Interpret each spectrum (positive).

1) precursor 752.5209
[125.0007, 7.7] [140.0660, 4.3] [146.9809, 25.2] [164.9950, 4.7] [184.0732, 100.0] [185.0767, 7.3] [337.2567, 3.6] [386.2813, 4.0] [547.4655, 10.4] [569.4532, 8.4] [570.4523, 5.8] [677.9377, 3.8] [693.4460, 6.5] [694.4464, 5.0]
Best ion formula, uncertain: C42H75NO8P+. This spectrum alone may not be enough to confirm it. Eluted at 5.1 min.
Peaks:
  693.4460: C39H66O8P+ (loss of C3H9N)
  184.0732: C5H15NO4P+

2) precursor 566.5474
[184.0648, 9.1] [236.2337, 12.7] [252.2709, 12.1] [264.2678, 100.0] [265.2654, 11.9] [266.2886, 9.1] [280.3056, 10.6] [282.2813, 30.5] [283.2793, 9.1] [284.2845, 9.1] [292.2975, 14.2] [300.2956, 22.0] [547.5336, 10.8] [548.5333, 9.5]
Probably Cer 36:1;O2, C36H71NO3, as [M+H]+. Eluted at 6.7 min.
Peaks:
  292.2975: C20H38N+
  264.2678: C18H34N+

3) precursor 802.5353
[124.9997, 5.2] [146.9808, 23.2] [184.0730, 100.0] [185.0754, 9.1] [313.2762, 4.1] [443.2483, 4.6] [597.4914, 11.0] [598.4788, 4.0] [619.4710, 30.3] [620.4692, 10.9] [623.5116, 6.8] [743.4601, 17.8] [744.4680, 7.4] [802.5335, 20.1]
Likely formula C46H76NO8P ([M+H]+, ion C46H77NO8P+). Class: Glycerophospholipids. Eluted at 5.6 min.
Peaks:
  802.5335: C46H77NO8P+ precursor
  743.4601: C43H68O8P+ (loss of C3H9N)
  619.4710: C41H63O4+
  184.0730: C5H15NO4P+
  124.9997: C2H6O4P+

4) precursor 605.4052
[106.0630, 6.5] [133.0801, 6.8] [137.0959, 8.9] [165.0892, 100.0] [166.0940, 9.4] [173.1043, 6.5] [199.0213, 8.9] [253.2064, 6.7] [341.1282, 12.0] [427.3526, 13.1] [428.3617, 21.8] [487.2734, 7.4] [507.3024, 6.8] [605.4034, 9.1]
Best ion formula, uncertain: C35H57O8+. Eluted at 4.5 min.
Peaks:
  605.4034: C35H57O8+ precursor
  428.3617: C29H48O2+•
  427.3526: C29H47O2+
  165.0892: C10H13O2+
  137.0959: C9H13O+

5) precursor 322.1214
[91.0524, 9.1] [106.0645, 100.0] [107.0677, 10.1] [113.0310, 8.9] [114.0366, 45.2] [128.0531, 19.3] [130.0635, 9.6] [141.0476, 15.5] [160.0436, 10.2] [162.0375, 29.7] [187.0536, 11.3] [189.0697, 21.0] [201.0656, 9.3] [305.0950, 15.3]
Likely formula C15H19N3O3S ([M+H]+, ion C15H20N3O3S+). Eluted at 1.8 min.
Peaks:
  305.0950: C15H17N2O3S+ (loss of NH3)
  201.0656: C11H9N2O2+
  187.0536: C7H11N2O2S+
  141.0476: C6H9N2S+
  130.0635: C9H8N+
  128.0531: C6H10NS+
  114.0366: C5H8NS+
  106.0645: C7H8N+

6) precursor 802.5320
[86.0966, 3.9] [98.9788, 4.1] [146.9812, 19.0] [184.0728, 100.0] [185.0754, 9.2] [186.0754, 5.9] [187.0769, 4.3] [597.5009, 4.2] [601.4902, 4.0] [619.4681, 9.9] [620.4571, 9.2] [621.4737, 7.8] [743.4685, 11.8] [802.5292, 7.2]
Probably PC 38:8, C46H76NO8P, as [M+H]+. This scan alone may not settle the call. Eluted at 5.1 min.
Peaks:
  802.5292: C46H77NO8P+ precursor
  184.0728: C5H15NO4P+

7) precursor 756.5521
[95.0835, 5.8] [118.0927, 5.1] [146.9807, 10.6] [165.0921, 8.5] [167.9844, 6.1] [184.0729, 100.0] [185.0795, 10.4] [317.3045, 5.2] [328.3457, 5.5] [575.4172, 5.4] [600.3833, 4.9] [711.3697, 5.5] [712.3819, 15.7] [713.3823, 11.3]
Best ion formula, uncertain: C42H79NO8P+. Eluted at 7.8 min.
Peaks:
  317.3045: C19H41O3+
  185.0795: C9H13O4+
  184.0729: C5H15NO4P+

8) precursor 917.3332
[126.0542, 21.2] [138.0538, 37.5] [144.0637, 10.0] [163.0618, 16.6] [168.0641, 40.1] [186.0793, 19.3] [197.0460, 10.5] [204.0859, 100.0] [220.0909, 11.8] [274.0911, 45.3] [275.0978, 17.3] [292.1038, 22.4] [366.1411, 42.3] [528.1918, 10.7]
Best ion formula, uncertain: C35H57N4O24+. Eluted at 0.2 min.
Peaks:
  366.1411: C20H20N3O4+
  292.1038: C14H16N2O5+•
  275.0978: C9H15N4O6+
  274.0911: C11H16NO7+
  220.0909: C7H14N3O5+
  204.0859: C8H14NO5+
  197.0460: C12H7NO2+•
  168.0641: C8H10NO3+
  163.0618: C9H9NO2+•
  138.0538: C7H8NO2+
  126.0542: C6H8NO2+

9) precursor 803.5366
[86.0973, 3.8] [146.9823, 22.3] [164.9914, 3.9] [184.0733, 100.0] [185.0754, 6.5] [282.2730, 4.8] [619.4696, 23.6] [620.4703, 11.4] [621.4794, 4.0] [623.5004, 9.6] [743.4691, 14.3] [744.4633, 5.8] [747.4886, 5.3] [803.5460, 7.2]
Best ion formula, uncertain: C44H78NNaO8P+. Class: Glycerophospholipids. The selected precursor is its M+1 isotope peak. Eluted at 6.0 min.

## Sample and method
Organism: Mus musculus
Mass spectrometer: impact
Sample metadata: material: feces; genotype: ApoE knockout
Title: ApoE-Knockout Mice Hypoxia Antibiotics
